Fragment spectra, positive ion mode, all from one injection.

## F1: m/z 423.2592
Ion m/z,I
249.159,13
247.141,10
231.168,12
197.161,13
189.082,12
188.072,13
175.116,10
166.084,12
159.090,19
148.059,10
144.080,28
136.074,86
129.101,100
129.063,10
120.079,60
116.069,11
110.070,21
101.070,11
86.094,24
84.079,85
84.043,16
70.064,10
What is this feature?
Ion formula probably C21H35N4O5+. Retention time: 1.1 min.
Fragment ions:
- 249.159 C19H21+
- 247.141 C14H19N2O2+
- 231.168 C11H23N2O3+
- 197.161 C11H21N2O+
- 175.116 C6H15N4O2+
- 166.084 C9H12NO2+
- 159.090 C10H11N2+
- 148.059 C5H10NO4+
- 144.080 C10H10N+
- 136.074 C8H10NO+
- 129.101 C6H13N2O+
- 116.069 C5H10NO2+
- 110.070 C5H8N3+
- 101.070 C4H9N2O+
- 86.094 C5H12N+
- 84.079 C5H10N+
- 84.043 C4H6NO+
- 70.064 C4H8N+
Ranked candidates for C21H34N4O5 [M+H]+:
- Tyr-Lys-Ile, CCC(C)C(NC(=O)C(CCCCN)NC(=O)C(N)Cc1ccc(O)cc1)C(=O)O 10%
- Lys-Tyr-Ile, CCC(C)C(NC(=O)C(Cc1ccc(O)cc1)NC(=O)C(N)CCCCN)C(=O)O 9%
- Tyr-Lys-Leu, CC(C)CC(NC(=O)C(CCCCN)NC(=O)C(N)Cc1ccc(O)cc1)C(=O)O 6%
- tyrosylleucyllysine, CC(C)CC(NC(=O)C(N)Cc1ccc(O)cc1)C(=O)NC(CCCCN)C(=O)O 5%
- Leu-Lys-Tyr, CC(C)CC(N)C(=O)NC(CCCCN)C(=O)NC(Cc1ccc(O)cc1)C(=O)O 3%
- something else 67%

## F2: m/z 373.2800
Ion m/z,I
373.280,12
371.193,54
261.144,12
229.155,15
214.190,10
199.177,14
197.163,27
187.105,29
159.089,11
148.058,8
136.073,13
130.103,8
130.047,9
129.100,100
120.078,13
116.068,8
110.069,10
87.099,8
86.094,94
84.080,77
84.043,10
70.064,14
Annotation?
C18H37N4O4+; most likely C18H36N4O4 as [M+H]+. No structure assigned. Retention time: 1.5 min.
Fragment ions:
- 373.280 C18H37N4O4+ (precursor)
- 229.155 C16H21O+
- 199.177 C11H23N2O+
- 197.163 C11H21N2O+
- 187.105 C8H15N2O3+
- 159.089 C10H11N2+
- 136.073 C6H8N4+•
- 129.100 C6H13N2O+
- 116.068 C5H10NO2+
- 110.069 C5H8N3+
- 86.094 C5H12N+
- 84.080 C5H10N+
- 84.043 C4H6NO+
- 70.064 C4H8N+
Ranked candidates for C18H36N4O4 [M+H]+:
- Lys-Ile-Ile, CCC(C)C(NC(=O)C(NC(=O)C(N)CCCCN)C(C)CC)C(=O)O 19%
- Ile-Lys-Ile, CCC(C)C(N)C(=O)NC(CCCCN)C(=O)NC(C(=O)O)C(C)CC 19%
- Lys-Leu-Ile, CCC(C)C(NC(=O)C(CC(C)C)NC(=O)C(N)CCCCN)C(=O)O 6%
- Lys-Ile-Leu, CCC(C)C(NC(=O)C(N)CCCCN)C(=O)NC(CC(C)C)C(=O)O 4%
- Leu-Lys-Ile, CCC(C)C(NC(=O)C(CCCCN)NC(=O)C(N)CC(C)C)C(=O)O 4%
- something else 48%

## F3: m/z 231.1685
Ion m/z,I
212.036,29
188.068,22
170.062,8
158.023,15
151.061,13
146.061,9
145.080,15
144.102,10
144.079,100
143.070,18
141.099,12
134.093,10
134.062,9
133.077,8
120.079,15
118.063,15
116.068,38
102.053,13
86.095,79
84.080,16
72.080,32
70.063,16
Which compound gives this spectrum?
Ion formula probably C11H23N2O3+. This scan alone may not settle the call. Retention time: 1.5 min.

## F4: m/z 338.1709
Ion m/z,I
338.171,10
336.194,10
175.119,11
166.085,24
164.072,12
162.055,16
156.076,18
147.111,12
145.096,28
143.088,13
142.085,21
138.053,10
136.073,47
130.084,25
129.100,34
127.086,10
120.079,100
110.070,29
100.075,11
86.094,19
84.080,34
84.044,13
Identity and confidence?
C16H24N3O5+; most likely C16H23N3O5 as [M+H]+. No structure assigned. This scan alone may not settle the call. Retention time: 1.5 min.
Fragment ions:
- 338.171 C16H24N3O5+ (precursor)
- 166.085 C9H12NO2+
- 147.111 C6H15N2O2+
- 145.096 C6H13N2O2+
- 142.085 C7H12NO2+
- 138.053 C7H8NO2+
- 136.073 C8H10NO+
- 130.084 C6H12NO2+
- 129.100 C6H13N2O+
- 127.086 C6H11N2O+
- 110.070 C5H8N3+
- 100.075 C5H10NO+
- 86.094 C5H12N+
- 84.080 C5H10N+
- 84.044 C4H6NO+

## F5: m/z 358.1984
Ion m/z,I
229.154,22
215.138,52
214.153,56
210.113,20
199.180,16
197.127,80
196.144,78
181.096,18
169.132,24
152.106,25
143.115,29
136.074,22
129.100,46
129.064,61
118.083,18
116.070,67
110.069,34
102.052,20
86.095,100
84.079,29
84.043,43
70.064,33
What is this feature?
Ion formula probably C16H28N3O6+. This spectrum alone may not be enough to confirm it. Retention time: 1.6 min.
Fragment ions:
- 229.154 C11H21N2O3+
- 215.138 C10H19N2O3+
- 214.153 C10H20N3O2+
- 210.113 C14H14N2+•
- 197.127 C10H17N2O2+
- 181.096 C9H13N2O2+
- 169.132 C9H17N2O+
- 152.106 C9H14NO+
- 143.115 C7H15N2O+
- 136.074 C8H10NO+
- 129.100 C6H13N2O+
- 129.064 C5H9N2O2+
- 116.070 C5H10NO2+
- 86.095 C5H12N+
- 84.079 C5H10N+
- 84.043 C4H6NO+
- 70.064 C4H8N+
Ranked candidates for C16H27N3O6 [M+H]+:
- Ile-Glu-Pro, CCC(C)C(N)C(=O)NC(CCC(=O)O)C(=O)N1CCCC1C(=O)O 14%
- Leu-Glu-Pro, CC(C)CC(N)C(=O)NC(CCC(=O)O)C(=O)N1CCCC1C(=O)O 4%
- something else 82%

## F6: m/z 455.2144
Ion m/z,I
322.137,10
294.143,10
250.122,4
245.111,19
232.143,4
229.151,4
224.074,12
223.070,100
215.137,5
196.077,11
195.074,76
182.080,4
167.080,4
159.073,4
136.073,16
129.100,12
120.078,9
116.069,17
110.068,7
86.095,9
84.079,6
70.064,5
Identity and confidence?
By mass alone: 116.069 C5H10NO2+, 86.095 C5H12N+, 84.079 C5H10N+, 70.064 C4H8N+. Formula: undetermined. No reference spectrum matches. Retention time: 1.9 min.

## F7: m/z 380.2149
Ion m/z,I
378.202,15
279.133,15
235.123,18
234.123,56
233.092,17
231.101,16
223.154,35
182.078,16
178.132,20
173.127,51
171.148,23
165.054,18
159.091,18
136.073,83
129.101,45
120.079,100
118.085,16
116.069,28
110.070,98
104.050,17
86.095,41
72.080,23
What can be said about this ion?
By mass alone: 118.085 C5H12NO2+, 116.069 C5H10NO2+, 86.095 C5H12N+, 72.080 C4H10N+. Possible markers: 86.095 (leucine or isoleucine immonium). Formula: undetermined. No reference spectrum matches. Retention time: 2.0 min.

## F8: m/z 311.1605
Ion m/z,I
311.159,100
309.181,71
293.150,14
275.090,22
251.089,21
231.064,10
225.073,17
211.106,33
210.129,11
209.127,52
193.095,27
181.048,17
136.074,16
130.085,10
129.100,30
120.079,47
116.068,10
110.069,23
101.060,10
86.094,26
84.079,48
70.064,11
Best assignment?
By mass alone: 86.094 C5H12N+, 84.079 C5H10N+, 70.064 C4H8N+. Possible markers: 86.094 (leucine or isoleucine immonium), 84.079 (lysine or pipecolate immonium), 70.064 (proline immonium). Formula: undetermined. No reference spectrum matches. Retention time: 2.5 min.

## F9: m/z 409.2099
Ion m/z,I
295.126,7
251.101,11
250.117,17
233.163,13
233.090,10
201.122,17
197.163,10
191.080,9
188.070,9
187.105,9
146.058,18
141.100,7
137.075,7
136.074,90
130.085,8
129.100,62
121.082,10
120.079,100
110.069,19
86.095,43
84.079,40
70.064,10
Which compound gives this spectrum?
Tentatively Tyr-Leu-Asn, CC(C)CC(NC(=O)C(N)Cc1ccc(O)cc1)C(=O)NC(CC(N)=O)C(=O)O or a related isomer (C19H28N4O6, [M+H]+). Retention time: 2.6 min.
Fragment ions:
- 295.126 C14H19N2O5+
- 251.101 C12H15N2O4+
- 250.117 C12H16N3O3+
- 233.163 C14H21N2O+
- 233.090 C12H13N2O3+
- 201.122 C9H17N2O3+
- 197.163 C11H21N2O+
- 191.080 C10H11N2O2+
- 188.070 C11H10NO2+
- 187.105 C8H15N2O3+
- 146.058 C9H8NO+
- 141.100 C7H13N2O+
- 136.074 C8H10NO+
- 130.085 C6H12NO2+
- 129.100 C6H13N2O+
- 110.069 C5H8N3+
- 86.095 C5H12N+
- 84.079 C5H10N+
- 70.064 C4H8N+

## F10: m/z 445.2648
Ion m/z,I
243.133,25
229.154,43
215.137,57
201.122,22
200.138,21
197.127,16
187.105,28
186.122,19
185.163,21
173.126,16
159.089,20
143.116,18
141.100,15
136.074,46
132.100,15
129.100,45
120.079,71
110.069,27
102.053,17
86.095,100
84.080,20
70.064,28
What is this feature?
C20H37N4O7+; most likely C20H36N4O7 as [M+H]+. No structure assigned. Retention time: 2.7 min.
Fragment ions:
- 243.133 C11H19N2O4+
- 229.154 C14H19N3+•
- 215.137 C10H19N2O3+
- 201.122 C9H17N2O3+
- 200.138 C9H18N3O2+
- 197.127 C10H17N2O2+
- 187.105 C8H15N2O3+
- 186.122 C8H16N3O2+
- 185.163 C10H21N2O+
- 173.126 C8H17N2O2+
- 159.089 C10H11N2+
- 143.116 C7H15N2O+
- 141.100 C7H13N2O+
- 136.074 C8H10NO+
- 132.100 C6H14NO2+
- 129.100 C6H13N2O+
- 110.069 C5H8N3+
- 102.053 C4H8NO2+
- 86.095 C5H12N+
- 84.080 C5H10N+
- 70.064 C4H8N+

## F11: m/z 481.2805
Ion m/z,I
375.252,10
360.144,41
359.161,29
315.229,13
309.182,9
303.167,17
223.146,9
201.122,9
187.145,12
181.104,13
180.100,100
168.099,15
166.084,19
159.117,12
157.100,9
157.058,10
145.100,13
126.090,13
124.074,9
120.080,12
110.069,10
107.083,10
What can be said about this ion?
By mass alone: 157.100 C12H13+, 145.100 C11H13+, 126.090 C7H12NO+. Formula: undetermined. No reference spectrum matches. Retention time: 3.7 min.

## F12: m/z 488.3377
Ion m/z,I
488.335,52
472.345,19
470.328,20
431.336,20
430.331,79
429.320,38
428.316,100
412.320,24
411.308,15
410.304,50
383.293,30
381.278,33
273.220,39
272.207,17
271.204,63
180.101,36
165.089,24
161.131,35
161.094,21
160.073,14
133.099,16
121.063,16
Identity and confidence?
C29H46NO5+; most likely C29H45NO5 as [M+H]+. No structure assigned. Class: Steroids and steroid derivatives. Retention time: 4.2 min.
Fragment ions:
- 488.335 C29H46NO5+ (precursor)
- 410.304 C27H40NO2+ loss of C2H6O3
- 273.220 C19H29O+
- 271.204 C19H27O+
- 180.101 C10H14NO2+
- 165.089 C10H13O2+
- 161.131 C12H17+
- 161.094 C11H13O+
- 160.073 C10H10NO+
- 133.099 C10H13+
- 121.063 C8H9O+
Ranked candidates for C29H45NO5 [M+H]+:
- CC(=O)OC1CCC2(C)C(CCC3C2CCC2(C)C3CC3OC4(OCC(C)CC4=NO)C(C)C32)C1 17%
- CC(=O)OC1CCC2(C)C(CCC3C2CCC2(C)C3CC3OC4(CC(C)CO4)C(=NO)C(C)C32)C1 5%
- something else 78%

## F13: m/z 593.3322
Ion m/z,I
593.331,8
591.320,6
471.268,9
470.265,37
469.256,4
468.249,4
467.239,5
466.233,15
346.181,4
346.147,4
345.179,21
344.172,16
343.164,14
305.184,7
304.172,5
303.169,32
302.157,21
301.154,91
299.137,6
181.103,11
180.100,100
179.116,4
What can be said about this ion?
Tentatively Urobilinogen, CCC1=C(C)C(Cc2[nH]c(Cc3[nH]c(CC4NC(=O)C(C)=C4CC)c(C)c3CCC(=O)O)c(CCC(=O)O)c2C)NC1=O (C33H44N4O6, [M+H]+). Class: Tetrapyrroles and derivatives. Retention time: 4.3 min.
Fragment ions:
- 593.331 C33H45N4O6+ (precursor)
- 470.265 C31H36NO3+
- 466.233 C31H32NO3+
- 344.172 C22H22N3O+
- 343.164 C24H23O2+
- 305.184 C17H25N2O3+
- 299.137 C17H19N2O3+
- 180.100 C10H14NO2+
Ranked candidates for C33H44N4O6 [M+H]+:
- Urobilinogen, CCC1=C(C)C(Cc2[nH]c(Cc3[nH]c(CC4NC(=O)C(C)=C4CC)c(C)c3CCC(=O)O)c(CCC(=O)O)c2C)NC1=O 56%
- something else 44%

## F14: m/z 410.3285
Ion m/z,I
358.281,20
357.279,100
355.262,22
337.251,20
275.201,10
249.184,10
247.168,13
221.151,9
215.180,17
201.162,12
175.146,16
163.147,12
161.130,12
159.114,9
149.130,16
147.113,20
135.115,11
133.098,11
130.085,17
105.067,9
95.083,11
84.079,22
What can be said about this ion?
The ion is C24H44NO4+. Retention time: 5.3 min.

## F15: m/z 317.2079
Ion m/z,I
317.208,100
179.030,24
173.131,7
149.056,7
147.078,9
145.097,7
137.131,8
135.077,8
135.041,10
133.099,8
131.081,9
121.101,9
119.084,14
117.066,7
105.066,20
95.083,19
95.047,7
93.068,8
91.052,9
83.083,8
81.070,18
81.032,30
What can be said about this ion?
By mass alone: 173.131 C13H17+, 137.131 C10H17+, 121.101 C9H13+, 119.084 C9H11+. Formula: undetermined. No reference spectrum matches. Retention time: 5.7 min.

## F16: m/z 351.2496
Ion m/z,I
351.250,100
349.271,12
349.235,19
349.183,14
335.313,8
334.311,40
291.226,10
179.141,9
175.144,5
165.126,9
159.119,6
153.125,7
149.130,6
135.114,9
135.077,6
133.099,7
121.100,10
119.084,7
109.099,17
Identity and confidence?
Mass differences fit C2H4O2 to 291.226. By mass alone: 121.100 C9H13+. Formula: undetermined. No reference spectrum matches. Retention time: 6.0 min.

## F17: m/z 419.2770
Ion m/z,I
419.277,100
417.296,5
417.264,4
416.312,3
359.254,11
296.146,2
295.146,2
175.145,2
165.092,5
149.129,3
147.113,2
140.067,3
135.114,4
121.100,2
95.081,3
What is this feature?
Ion formula probably C25H39O5+. Retention time: 6.7 min.

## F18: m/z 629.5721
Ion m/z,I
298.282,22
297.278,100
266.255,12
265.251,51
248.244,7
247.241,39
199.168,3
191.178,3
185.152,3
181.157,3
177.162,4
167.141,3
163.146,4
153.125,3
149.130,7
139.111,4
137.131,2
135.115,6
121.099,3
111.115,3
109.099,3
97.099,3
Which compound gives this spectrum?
The ion is C38H77O6+. Retention time: 6.8 min.

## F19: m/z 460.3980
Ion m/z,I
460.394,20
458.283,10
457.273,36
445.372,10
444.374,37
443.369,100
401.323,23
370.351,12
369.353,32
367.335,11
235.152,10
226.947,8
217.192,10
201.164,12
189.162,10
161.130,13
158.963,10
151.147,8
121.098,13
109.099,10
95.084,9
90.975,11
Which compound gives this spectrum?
Mass differences fit NH3 to 443.369, C3H9N to 401.323. By mass alone: 161.130 C12H17+, 151.147 C11H19+, 95.084 C7H11+. Formula: undetermined. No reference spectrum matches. Retention time: 7.9 min.

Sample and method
Sample origin: Homo sapiens
MS platform: maXis
Study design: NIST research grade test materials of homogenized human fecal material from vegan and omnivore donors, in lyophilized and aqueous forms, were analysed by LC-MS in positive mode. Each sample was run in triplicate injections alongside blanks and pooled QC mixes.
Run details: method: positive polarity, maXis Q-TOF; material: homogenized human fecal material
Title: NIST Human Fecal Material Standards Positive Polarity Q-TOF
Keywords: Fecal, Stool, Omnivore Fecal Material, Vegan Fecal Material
